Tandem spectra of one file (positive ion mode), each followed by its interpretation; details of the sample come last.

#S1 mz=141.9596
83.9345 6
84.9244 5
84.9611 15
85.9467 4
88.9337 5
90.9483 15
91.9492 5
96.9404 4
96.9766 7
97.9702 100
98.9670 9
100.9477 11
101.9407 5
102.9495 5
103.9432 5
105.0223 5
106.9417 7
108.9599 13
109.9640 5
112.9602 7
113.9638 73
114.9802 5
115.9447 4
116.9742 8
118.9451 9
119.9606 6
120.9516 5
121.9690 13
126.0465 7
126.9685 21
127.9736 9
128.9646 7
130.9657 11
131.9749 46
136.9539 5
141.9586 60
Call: Likely inorganic or metal-containing ion. RT 13.4 min.

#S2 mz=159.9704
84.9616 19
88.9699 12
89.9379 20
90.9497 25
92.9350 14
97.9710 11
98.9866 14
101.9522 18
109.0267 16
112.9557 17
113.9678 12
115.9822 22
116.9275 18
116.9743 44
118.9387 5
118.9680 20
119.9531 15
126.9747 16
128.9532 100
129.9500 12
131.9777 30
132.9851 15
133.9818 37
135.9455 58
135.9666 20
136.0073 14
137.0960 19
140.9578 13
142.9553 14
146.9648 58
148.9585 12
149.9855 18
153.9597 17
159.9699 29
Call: Likely inorganic or metal-containing ion. RT 13.4 min.

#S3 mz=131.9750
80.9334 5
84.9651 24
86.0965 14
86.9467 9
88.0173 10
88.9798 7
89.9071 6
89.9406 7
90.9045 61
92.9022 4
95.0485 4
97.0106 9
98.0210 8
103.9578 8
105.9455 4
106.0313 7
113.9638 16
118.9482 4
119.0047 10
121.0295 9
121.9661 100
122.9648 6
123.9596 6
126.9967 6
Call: Likely inorganic or metal-containing ion. RT 13.4 min.

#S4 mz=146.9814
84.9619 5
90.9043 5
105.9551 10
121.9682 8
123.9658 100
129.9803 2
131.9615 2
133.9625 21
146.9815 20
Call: Likely inorganic or metal-containing ion. RT 13.4 min.

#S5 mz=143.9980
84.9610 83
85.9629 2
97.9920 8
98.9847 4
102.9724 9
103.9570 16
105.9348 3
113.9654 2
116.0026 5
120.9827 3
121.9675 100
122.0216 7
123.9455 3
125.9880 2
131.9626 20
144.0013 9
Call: Likely inorganic or metal-containing ion. RT 13.5 min.

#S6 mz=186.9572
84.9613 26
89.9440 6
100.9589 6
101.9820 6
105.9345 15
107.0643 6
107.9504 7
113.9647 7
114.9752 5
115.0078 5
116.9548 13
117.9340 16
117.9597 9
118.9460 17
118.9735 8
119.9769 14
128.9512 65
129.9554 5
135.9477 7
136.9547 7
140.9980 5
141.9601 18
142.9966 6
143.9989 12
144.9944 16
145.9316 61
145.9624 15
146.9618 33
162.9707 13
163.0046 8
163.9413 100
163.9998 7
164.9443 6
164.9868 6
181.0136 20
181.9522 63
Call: Likely inorganic or metal-containing ion. RT 13.5 min.

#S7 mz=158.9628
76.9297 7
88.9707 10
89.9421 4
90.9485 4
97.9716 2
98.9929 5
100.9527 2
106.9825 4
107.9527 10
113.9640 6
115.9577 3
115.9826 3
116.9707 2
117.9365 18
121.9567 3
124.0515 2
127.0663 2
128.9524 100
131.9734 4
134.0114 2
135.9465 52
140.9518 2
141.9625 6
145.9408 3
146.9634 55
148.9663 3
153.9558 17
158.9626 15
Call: Likely inorganic or metal-containing ion. RT 13.6 min.

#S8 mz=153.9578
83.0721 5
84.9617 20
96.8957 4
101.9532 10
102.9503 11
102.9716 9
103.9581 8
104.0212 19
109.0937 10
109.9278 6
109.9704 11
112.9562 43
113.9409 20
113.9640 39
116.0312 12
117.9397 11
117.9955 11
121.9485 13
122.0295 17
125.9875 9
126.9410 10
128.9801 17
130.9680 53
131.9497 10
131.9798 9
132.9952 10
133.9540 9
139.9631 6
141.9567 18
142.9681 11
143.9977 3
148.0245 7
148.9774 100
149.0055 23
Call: Likely inorganic or metal-containing ion. RT 13.6 min.

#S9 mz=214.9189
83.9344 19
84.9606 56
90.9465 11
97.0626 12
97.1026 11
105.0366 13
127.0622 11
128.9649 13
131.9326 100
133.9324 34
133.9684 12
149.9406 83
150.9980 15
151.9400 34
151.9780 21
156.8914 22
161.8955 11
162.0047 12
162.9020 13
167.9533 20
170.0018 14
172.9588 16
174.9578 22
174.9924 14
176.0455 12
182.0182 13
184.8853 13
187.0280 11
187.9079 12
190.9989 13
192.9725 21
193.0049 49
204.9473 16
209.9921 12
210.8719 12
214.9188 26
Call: Likely inorganic or metal-containing ion. RT 13.6 min.

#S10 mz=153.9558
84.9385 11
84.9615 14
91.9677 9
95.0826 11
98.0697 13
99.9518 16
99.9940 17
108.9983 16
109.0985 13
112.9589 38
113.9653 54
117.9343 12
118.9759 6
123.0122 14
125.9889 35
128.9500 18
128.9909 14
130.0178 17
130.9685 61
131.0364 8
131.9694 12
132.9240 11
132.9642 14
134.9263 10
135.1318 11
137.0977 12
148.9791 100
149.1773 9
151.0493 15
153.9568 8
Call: Likely inorganic or metal-containing ion. RT 13.6 min.

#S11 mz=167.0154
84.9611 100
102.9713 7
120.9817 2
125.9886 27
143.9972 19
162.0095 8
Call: Likely manganese adduct ion: MnC6H10NO+. RT 13.7 min.

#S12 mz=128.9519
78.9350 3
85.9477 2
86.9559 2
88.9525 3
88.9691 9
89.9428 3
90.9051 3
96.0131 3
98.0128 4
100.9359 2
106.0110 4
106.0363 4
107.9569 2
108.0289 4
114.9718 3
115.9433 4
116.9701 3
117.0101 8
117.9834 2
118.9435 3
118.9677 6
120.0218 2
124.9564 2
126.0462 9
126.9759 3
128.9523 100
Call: Likely inorganic or metal-containing ion. RT 13.8 min.

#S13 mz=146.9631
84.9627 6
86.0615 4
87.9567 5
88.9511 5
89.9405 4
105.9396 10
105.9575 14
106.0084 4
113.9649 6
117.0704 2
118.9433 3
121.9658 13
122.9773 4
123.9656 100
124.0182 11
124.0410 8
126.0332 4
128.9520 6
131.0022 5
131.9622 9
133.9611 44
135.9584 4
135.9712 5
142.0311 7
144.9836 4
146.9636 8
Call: Likely inorganic or metal-containing ion. RT 13.8 min.

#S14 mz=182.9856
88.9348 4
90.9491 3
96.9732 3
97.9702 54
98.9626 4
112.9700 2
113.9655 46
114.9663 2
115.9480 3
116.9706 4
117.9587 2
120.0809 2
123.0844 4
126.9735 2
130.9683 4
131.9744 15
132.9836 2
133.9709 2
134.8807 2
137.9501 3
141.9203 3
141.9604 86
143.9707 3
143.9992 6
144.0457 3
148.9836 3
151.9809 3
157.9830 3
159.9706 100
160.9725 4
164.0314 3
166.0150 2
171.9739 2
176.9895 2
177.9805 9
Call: Likely inorganic or metal-containing ion. RT 13.8 min.

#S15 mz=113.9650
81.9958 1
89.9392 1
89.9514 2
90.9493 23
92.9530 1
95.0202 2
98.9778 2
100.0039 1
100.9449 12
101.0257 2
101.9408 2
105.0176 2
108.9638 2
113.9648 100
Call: Likely iron adduct ion: FeC2H4NO+. RT 13.8 min.

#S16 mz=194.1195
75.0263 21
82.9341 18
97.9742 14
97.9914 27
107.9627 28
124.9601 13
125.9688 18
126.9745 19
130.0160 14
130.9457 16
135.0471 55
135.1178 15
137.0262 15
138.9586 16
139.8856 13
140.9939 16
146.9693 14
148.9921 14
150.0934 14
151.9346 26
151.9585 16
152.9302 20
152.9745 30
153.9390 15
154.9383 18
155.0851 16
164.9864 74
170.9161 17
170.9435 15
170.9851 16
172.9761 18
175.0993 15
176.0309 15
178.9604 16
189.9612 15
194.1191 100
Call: Precursor loses C3H9N to 135.0471. Low-mass fragments fit 135.1178 C10H15+. RT 13.9 min.

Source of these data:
Organism or sample type: Mus musculus
Acquired on: maXis 4G
Preparation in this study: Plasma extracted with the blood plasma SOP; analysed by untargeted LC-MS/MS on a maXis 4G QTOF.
Group: germ-free mouse
Study: Nobel twin study blood plasma
